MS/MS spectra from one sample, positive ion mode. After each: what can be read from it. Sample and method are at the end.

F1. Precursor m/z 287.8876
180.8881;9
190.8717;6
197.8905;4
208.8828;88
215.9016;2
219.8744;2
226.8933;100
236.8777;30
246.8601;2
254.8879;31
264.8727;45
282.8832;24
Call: Likely inorganic or metal-containing ion. Estimated probability 0.80. RT 9.8 min.

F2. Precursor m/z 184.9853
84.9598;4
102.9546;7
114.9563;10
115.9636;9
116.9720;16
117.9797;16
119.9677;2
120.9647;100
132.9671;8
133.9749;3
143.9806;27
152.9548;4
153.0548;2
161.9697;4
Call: Likely inorganic or metal-containing ion. A better scan would help confirm this. Estimated probability 0.78. RT 9.7 min.

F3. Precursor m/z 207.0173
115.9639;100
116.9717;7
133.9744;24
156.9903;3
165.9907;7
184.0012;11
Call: Likely inorganic or metal-containing ion. A better scan would help confirm this. Estimated probability 0.78. RT 9.7 min.

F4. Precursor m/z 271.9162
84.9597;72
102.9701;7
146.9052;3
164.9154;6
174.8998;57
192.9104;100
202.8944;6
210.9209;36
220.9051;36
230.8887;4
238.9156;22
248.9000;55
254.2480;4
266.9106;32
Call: Likely inorganic or metal-containing ion. Estimated probability 0.80. RT 9.8 min.

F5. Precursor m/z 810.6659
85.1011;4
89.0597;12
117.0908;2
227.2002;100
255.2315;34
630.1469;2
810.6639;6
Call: C44H92NO11+; most likely C44H88O11 as [M+NH4]+. No structure assigned. A better scan would help confirm this. Estimated probability 0.75. RT 9.4 min.
Annotated peaks: 85.1011 = C6H13+; 227.2002 = C14H27O2+; 255.2315 = C16H31O2+; 810.6639 = C44H92NO11+ (precursor)
Chance of each structure for C44H88O11 [M+NH4]+: CCCCCCCCCCCCCC(=O)OCCOCCOCCOCCOCCOCCOCCOCCOCCOCCCCCCCCCCCC (in silico) 0.10; CCCCCCCCCCCCCCOCCOCCOCCOCCOCCOCCOCCOCCOCCOC(=O)CCCCCCCCCCC (in silico) 0.05; something else 0.85

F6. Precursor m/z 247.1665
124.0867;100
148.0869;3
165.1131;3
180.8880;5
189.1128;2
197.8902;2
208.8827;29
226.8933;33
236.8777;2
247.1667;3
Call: Tentative composition C12H19N6+. This ion alone may not settle the call. Estimated probability 0.89. RT 9.7 min.
Annotated peaks: 124.0867 = C6H10N3+; 247.1667 = C12H19N6+ (precursor)

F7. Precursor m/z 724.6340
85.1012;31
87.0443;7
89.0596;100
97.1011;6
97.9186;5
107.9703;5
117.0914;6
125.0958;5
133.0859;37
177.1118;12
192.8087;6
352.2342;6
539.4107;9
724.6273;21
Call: Small ions: 133.0859 C6H13O3+, 125.0958 C8H13O+, 117.0914 C6H13O2+, 97.1011 C7H13+, 89.0596 C4H9O2+, 87.0443 C4H7O2+, 85.1012 C6H13+. RT 9.5 min.

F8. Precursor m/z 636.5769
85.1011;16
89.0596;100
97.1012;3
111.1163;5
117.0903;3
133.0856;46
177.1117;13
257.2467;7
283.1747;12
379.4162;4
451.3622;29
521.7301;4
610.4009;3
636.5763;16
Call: Tentatively CCCCCCCCCCCCCCCCCCOCCOCCOCCOCCOCCOCCOCCCCCC or a related isomer (C36H74O7, [M+NH4]+). Estimated probability 0.52. RT 9.6 min.
Annotated peaks: 85.1011 = C6H13+; 111.1163 = C8H15+; 257.2467 = C16H33O2+; 283.1747 = C12H27O7+; 451.3622 = C24H51O7+; 636.5763 = C36H78NO7+ (precursor)
Chance of each structure for C36H74O7 [M+NH4]+: CCCCCCCCCCCCOCCOCCOCCOCCOCCOCCOCCCCCCCCCCCC 0.30; CCCCCCCCCCCCCCCCCCOCCOCCOCCOCCOCCOCCOCCCCCC 0.03; something else 0.67

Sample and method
Species named by the depositors: Homo sapiens
Mass spectrometer: Q Exactive
Material: surface swab
Setting: house
Extract: ethanol
Project: Homechem LCMS data
Tags: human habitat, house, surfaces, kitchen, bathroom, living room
